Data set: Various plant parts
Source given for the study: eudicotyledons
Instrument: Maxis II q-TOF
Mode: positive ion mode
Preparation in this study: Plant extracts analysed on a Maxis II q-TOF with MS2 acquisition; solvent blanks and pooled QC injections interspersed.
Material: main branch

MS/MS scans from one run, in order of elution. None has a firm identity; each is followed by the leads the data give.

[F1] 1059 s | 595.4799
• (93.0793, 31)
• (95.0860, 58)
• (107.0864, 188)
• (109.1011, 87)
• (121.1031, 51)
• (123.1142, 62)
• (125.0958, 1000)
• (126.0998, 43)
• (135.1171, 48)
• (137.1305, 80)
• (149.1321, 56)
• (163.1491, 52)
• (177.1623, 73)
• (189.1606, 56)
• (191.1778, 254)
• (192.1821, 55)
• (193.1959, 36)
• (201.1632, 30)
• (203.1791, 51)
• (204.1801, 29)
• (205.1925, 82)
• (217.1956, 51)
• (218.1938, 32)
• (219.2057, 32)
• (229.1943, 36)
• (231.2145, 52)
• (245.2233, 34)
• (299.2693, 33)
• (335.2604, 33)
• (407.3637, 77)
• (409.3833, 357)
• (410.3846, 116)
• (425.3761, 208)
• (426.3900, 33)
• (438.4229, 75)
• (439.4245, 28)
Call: Tentative formulas, best first: C33H63N4O5+ 0.09. Fragments with one fitting formula: 163.1491 C12H19+, 107.0864 C8H11+, 95.0860 C7H11+.

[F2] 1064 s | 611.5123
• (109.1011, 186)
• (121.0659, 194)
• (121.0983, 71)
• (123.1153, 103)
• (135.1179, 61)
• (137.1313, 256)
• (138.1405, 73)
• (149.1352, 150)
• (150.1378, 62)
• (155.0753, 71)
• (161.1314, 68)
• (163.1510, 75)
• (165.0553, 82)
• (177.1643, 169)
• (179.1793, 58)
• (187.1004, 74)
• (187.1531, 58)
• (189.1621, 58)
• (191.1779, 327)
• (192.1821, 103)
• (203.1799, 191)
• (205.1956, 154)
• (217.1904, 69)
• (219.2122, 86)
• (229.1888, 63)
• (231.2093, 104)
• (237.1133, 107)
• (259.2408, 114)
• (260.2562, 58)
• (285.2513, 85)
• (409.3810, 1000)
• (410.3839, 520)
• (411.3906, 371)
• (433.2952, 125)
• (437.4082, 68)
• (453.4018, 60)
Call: Tentative formulas, best first: C39H67N2O3+ 0.14. Fragments with one fitting formula: 135.1179 C10H15+.

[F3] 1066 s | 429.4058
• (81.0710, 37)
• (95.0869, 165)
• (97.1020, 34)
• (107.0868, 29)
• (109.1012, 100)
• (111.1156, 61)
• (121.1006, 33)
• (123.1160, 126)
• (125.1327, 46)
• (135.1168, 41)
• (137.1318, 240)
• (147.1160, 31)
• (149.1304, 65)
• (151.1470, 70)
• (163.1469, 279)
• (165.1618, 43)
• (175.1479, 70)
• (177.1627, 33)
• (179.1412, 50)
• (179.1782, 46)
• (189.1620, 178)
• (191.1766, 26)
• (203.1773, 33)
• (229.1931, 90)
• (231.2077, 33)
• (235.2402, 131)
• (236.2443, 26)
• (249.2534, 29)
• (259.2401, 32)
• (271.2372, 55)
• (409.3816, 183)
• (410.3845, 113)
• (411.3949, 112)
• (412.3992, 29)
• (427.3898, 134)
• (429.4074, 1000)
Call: C30H53O+; most likely C30H52O as [M+H]+. No structure assigned.
Peak formulas, by exact mass: m/z 429.4074 C30H53O+ (precursor); m/z 411.3949 C30H51+ (H2O lost); m/z 259.2401 C19H31+; m/z 235.2402 C17H31+; m/z 231.2077 C17H27+; m/z 229.1931 C17H25+; m/z 203.1773 C15H23+; m/z 189.1620 C14H21+; m/z 179.1782 C13H23+; m/z 179.1412 C12H19O+; m/z 177.1627 C13H21+; m/z 175.1479 C13H19+; m/z 165.1618 C12H21+; m/z 163.1469 C12H19+; m/z 151.1470 C11H19+; m/z 149.1304 C11H17+; m/z 147.1160 C11H15+; m/z 137.1318 C10H17+; m/z 135.1168 C10H15+; m/z 125.1327 C9H17+; m/z 123.1160 C9H15+; m/z 121.1006 C9H13+; m/z 111.1156 C8H15+; m/z 109.1012 C8H13+; m/z 107.0868 C8H11+; m/z 97.1020 C7H13+; m/z 95.0869 C7H11+; m/z 81.0710 C6H9+

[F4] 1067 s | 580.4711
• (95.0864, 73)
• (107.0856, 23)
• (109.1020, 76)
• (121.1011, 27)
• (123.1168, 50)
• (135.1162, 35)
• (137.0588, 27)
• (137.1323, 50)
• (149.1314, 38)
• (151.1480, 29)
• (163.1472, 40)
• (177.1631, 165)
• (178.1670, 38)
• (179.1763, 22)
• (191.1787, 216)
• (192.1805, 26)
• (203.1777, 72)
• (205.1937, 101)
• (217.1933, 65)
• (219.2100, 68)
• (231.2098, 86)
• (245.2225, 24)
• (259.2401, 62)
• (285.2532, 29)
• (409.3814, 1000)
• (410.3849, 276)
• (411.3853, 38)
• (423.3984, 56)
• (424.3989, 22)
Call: Fragments with one fitting formula: 109.1020 C8H13+, 95.0864 C7H11+.

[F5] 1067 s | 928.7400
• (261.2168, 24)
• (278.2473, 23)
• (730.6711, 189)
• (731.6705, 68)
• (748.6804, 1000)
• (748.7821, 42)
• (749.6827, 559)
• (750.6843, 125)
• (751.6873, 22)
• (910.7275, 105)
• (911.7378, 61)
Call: Neutral losses: H2O to 910.7275, C6H12O6 to 748.6804.

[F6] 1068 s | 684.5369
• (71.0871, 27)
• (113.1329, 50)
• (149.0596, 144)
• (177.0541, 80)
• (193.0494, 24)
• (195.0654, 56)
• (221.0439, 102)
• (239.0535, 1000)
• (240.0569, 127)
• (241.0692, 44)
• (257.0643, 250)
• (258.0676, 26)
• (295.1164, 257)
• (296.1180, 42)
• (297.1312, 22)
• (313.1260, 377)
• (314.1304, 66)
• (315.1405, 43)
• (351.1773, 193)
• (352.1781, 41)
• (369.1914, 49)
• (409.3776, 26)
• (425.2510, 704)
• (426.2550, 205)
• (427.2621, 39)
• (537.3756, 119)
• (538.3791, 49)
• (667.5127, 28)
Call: Best ion formula, uncertain: C39H74NO8+.
Peak formulas, by exact mass: m/z 369.1914 C19H29O7+; m/z 313.1260 C15H21O7+; m/z 295.1164 C15H19O6+; m/z 257.0643 C11H13O7+; m/z 241.0692 C11H13O6+; m/z 239.0535 C11H11O6+; m/z 221.0439 C11H9O5+; m/z 195.0654 C10H11O4+; m/z 177.0541 C10H9O3+; m/z 149.0596 C9H9O2+; m/z 113.1329 C8H17+

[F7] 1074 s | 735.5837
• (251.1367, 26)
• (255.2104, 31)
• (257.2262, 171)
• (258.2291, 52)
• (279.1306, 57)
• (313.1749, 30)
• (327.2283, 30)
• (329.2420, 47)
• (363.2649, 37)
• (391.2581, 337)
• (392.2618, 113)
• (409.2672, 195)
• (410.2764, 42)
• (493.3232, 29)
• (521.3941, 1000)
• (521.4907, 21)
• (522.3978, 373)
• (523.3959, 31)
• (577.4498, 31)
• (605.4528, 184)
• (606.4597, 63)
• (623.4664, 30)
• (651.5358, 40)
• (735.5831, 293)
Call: Best ion formula, uncertain: C43H79N2O7+.
Peak formulas, by exact mass: m/z 735.5831 C43H79N2O7+ (precursor); m/z 605.4528 C35H61N2O6+; m/z 521.3941 C30H53N2O5+; m/z 409.2672 C22H37N2O5+; m/z 329.2420 C17H33N2O4+; m/z 257.2262 C19H29+

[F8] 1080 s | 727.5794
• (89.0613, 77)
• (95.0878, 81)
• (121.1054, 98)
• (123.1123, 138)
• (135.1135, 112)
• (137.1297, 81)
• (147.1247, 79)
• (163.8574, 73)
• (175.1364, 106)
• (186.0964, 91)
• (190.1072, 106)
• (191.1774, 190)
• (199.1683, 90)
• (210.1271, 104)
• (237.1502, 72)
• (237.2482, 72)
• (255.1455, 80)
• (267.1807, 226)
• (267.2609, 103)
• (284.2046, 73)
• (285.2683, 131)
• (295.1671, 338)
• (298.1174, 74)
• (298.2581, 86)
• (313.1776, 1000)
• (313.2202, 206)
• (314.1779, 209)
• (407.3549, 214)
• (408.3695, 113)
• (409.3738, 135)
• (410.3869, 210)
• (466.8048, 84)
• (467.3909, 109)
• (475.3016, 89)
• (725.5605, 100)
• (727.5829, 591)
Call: Fragments with one fitting formula: 147.1247 C5H15N4O+, 89.0613 C4H9O2+.

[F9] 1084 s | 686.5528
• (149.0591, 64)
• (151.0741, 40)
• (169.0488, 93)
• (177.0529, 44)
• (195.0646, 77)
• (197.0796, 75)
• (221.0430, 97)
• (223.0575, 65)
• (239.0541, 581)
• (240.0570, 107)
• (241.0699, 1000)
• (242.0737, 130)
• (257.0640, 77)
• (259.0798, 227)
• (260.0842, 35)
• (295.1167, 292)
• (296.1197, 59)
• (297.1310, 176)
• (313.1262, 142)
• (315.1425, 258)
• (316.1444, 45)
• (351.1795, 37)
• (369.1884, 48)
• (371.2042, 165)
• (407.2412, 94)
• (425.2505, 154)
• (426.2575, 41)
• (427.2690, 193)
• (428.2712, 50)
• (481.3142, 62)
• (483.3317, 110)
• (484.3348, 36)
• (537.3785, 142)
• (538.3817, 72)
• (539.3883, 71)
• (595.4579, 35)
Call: Best ion formula, uncertain: C39H76NO8+.
Peak formulas, by exact mass: m/z 315.1425 C15H23O7+; m/z 313.1262 C15H21O7+; m/z 297.1310 C15H21O6+; m/z 295.1167 C15H19O6+; m/z 259.0798 C11H15O7+; m/z 257.0640 C11H13O7+; m/z 241.0699 C11H13O6+; m/z 239.0541 C11H11O6+; m/z 223.0575 C11H11O5+; m/z 221.0430 C11H9O5+; m/z 197.0796 C10H13O4+; m/z 195.0646 C10H11O4+; m/z 177.0529 C10H9O3+; m/z 169.0488 C8H9O4+; m/z 151.0741 C9H11O2+; m/z 149.0591 C9H9O2+

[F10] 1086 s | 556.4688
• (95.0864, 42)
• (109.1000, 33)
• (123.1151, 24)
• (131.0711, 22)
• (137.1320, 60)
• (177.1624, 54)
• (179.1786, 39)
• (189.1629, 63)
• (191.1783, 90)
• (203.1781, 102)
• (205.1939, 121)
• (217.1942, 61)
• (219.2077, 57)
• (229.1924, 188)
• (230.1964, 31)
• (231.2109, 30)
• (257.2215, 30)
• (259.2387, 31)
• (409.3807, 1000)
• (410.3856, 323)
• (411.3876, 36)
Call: Tentative formulas, best first: C36H62NO3+ 0.44.

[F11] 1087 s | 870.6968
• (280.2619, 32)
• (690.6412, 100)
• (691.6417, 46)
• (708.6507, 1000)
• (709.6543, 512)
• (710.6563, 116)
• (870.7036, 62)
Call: C50H96NO10+; most likely C50H95NO10 as [M+H]+. No structure assigned.
Peak formulas, by exact mass: m/z 870.7036 C50H96NO10+ (precursor); m/z 708.6507 C44H86NO5+; m/z 690.6412 C44H84NO4+

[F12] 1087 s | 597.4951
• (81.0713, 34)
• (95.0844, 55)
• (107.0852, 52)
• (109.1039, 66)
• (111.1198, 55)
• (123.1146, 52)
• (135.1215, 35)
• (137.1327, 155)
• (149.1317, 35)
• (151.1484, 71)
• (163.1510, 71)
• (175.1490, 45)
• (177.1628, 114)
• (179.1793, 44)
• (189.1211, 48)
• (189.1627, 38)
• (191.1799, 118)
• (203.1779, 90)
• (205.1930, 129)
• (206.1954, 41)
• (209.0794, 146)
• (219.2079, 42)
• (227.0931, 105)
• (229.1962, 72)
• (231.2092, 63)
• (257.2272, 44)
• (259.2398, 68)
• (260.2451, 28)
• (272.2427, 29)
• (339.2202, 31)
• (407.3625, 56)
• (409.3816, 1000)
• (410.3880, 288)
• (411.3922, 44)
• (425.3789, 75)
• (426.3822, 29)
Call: Best ion formula, uncertain: C39H65O4+. Another ion of the same compound would help confirm this.
Peak formulas, by exact mass: m/z 425.3789 C30H49O+; m/z 409.3816 C30H49+; m/z 407.3625 C30H47+; m/z 259.2398 C19H31+; m/z 257.2272 C19H29+; m/z 231.2092 C17H27+; m/z 229.1962 C17H25+; m/z 219.2079 C16H27+; m/z 209.0794 C11H13O4+; m/z 205.1930 C15H25+; m/z 203.1779 C15H23+; m/z 191.1799 C14H23+; m/z 179.1793 C13H23+; m/z 177.1628 C13H21+; m/z 175.1490 C13H19+; m/z 151.1484 C11H19+; m/z 137.1327 C10H17+; m/z 107.0852 C8H11+; m/z 95.0844 C7H11+

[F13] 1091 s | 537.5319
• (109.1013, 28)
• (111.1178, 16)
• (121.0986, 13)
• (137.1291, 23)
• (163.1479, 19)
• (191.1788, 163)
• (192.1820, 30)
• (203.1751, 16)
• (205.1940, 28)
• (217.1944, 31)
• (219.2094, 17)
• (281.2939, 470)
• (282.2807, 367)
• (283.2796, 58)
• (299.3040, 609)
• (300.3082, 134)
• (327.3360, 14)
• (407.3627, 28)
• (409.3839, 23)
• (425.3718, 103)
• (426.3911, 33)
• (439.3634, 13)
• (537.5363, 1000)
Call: [M+H]+ of C34H68N2O2; a weak lead is N-[2-(hexadecanoylamino)ethyl]hexadecanamide, CCCCCCCCCCCCCCCC(=O)NCCNC(=O)CCCCCCCCCCCCCCC or something close to it. Likely class: Fatty Acyls.
Candidates for C34H68N2O2 [M+H]+, with the chance of each: N-[2-(hexadecanoylamino)ethyl]hexadecanamide, CCCCCCCCCCCCCCCC(=O)NCCNC(=O)CCCCCCCCCCCCCCC (0.27); 2-hexyl-N-[2-(2-hexyldecanoylamino)ethyl]decanamide, CCCCCCCCC(CCCCCC)C(=O)NCCNC(=O)C(CCCCCC)CCCCCCCC (0.03); none of these (0.70)
Peak formulas, by exact mass: m/z 537.5363 C34H69N2O2+ (precursor); m/z 299.3040 C18H39N2O+; m/z 282.2807 C18H36NO+; m/z 281.2939 C18H37N2+; m/z 217.1944 C16H25+; m/z 205.1940 C15H25+; m/z 191.1788 C14H23+; m/z 109.1013 C8H13+

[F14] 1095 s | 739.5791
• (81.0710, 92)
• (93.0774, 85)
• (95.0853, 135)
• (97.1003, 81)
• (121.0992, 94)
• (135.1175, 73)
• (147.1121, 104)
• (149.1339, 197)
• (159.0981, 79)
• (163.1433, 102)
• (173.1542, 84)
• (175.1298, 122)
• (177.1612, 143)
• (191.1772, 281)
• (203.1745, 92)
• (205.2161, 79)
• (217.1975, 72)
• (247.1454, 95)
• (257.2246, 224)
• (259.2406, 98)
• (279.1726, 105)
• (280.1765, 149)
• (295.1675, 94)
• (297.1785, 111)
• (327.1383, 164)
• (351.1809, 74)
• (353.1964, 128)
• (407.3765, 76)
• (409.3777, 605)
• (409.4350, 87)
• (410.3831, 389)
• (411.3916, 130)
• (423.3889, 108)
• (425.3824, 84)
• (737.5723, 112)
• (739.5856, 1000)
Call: Best ion formula, uncertain: C42H79N2O8+. Another ion of the same compound would help confirm this.
Peak formulas, by exact mass: m/z 739.5856 C42H79N2O8+ (precursor); m/z 423.3889 C26H51N2O2+; m/z 411.3916 C25H51N2O2+; m/z 409.4350 C28H57O+; m/z 409.3777 C25H49N2O2+; m/z 297.1785 C15H25N2O4+; m/z 280.1765 C12H26NO6+; m/z 259.2406 C19H31+; m/z 203.1745 C10H23N2O2+; m/z 177.1612 C8H21N2O2+; m/z 173.1542 C10H21O2+; m/z 163.1433 C7H19N2O2+; m/z 149.1339 C11H17+; m/z 147.1121 C6H15N2O2+; m/z 135.1175 C10H15+; m/z 121.0992 C9H13+; m/z 97.1003 C7H13+; m/z 95.0853 C7H11+; m/z 81.0710 C6H9+

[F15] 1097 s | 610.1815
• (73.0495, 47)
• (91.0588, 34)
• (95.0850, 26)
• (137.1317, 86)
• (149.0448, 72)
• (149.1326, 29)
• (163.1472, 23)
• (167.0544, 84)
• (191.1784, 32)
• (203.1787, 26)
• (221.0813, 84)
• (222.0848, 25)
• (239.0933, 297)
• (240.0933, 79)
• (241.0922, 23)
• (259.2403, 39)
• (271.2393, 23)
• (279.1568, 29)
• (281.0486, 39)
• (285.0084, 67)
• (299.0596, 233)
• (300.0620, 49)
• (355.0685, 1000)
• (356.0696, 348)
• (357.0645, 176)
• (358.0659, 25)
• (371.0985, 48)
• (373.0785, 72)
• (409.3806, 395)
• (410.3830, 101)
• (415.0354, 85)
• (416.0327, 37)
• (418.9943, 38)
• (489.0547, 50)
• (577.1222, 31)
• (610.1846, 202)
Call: Reads as siloxane background ion.

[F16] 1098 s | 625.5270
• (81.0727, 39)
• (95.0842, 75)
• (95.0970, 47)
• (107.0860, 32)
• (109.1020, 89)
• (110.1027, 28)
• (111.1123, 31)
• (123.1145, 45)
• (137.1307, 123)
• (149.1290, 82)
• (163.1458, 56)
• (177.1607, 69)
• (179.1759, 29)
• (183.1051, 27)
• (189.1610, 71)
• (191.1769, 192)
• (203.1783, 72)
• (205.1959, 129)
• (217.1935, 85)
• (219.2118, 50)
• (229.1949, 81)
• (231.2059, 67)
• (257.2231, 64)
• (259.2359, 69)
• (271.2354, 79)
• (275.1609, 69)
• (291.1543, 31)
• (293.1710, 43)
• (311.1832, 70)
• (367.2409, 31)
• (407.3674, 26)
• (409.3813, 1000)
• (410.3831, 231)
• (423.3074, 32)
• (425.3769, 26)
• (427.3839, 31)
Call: Tentative formulas, best first: C40H69N2O3+ 0.13. Fragments with one fitting formula: 109.1020 C8H13+.
